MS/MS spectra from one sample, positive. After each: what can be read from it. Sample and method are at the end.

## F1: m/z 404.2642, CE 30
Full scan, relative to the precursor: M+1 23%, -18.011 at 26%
88.112(100.0) <C5H14N+>
238.970(43.1)
164.798(38.3)
344.397(38.0)
101.059(35.8) <C5H9O2+>
Interpretation: Tentative composition C20H38NO7+. Retention 1022 s.

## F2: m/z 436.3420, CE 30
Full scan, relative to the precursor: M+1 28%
149.023(100.0) <C8H5O3+>
167.034(26.0) <C8H7O4+>
71.086(16.0) <C5H11+>
57.070(9.1) <C4H9+>
59.060(7.7)
110.864(5.5)
75.033(5.3)
Interpretation: Likely formula C26H42O4 ([M+NH4]+, ion C26H46NO4+). Likely class: Benzene and substituted derivatives. Retention 1023 s.
Possible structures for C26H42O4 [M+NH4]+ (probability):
  0.11 Dinonyl phthalate, CCCCCCCCCOC(=O)c1ccccc1C(=O)OCCCCCCCCC
  0.05 Octyl decyl phthalate, CCCCCCCCCCOC(=O)c1ccccc1C(=O)OCCCCCCCC
  0.04 1-O-heptyl 2-O-undecyl benzene-1,2-dicarboxylate, CCCCCCCCCCCOC(=O)c1ccccc1C(=O)OCCCCCCC
  0.03 bis(2-ethylheptyl) benzene-1,2-dicarboxylate, CCCCCC(CC)COC(=O)c1ccccc1C(=O)OCC(CC)CCCCC
  0.77 other

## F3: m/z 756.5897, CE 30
353.305(100.0) <C22H41O3+>
365.304(92.3) <C23H41O3+>
95.085(38.6) <C7H11+>
713.539(31.8)
81.070(25.1) <C6H9+>
83.085(21.5) <C6H11+>
511.071(20.4)
357.324(19.8)
607.554(19.8)
145.007(19.2)
121.988(18.7)
388.130(18.4)
92.109(18.3)
112.097(18.3)
184.073(17.7) <C5H15NO4P+>
104.974(17.7) <C2H2O3P+>
183.123(16.7)
Interpretation: Likely the lipid PE 38:1 (C43H84NO8P, [M+H-H2O]+). The spectrum may be mixed. Retention 1024 s.

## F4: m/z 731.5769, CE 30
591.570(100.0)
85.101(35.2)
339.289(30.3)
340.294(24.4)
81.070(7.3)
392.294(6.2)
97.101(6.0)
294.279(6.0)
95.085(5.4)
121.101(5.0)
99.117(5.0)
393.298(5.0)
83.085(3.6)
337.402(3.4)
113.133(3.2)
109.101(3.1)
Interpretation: The ion is C41H81NO7P+. The selected precursor is its M+1 isotope peak. Retention 1024 s.

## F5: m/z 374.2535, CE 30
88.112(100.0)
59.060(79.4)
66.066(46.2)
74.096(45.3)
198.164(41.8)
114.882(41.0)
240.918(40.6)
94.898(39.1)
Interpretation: Tentative composition C19H36NO6+. A better scan would help confirm this. Some main peaks are unassigned, so the spectrum may be mixed. The spectrum may be mixed. Retention 1024 s.

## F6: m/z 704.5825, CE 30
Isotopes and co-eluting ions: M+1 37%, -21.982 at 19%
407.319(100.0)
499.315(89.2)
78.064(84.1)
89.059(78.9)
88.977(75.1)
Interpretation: Tentative composition C43H78NO6+. A better scan would help confirm this. Some main peaks are unassigned, so the spectrum may be mixed. Retention 1024 s.

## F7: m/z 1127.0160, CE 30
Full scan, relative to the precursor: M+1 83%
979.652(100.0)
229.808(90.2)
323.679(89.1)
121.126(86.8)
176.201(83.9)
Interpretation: Tentative composition C68H136NO10+. This ion alone may not settle the call. Some main peaks are unassigned, so the spectrum may be mixed. Retention 1025 s.

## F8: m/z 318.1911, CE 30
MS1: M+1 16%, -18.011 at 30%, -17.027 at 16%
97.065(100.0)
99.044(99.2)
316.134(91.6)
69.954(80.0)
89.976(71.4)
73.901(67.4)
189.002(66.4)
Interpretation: Tentative composition C15H28NO6+. A better scan would help confirm this. Some main peaks are unassigned, so the spectrum may be mixed. Retention 1025 s.

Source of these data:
Source: Caenorhabditis elegans
Instrument: Thermo Orbitrap ID-X Tribrid
Study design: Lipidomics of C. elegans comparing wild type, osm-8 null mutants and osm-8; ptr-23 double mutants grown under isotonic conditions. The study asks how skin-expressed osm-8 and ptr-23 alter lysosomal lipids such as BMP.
Material: whole worms (day 1 adults)
Genotype: wild type
Medium: NGM plates with OP50, 51 mM NaCl
Time: day 1 adult
Method: positive mode lipidomics, C18
Dataset: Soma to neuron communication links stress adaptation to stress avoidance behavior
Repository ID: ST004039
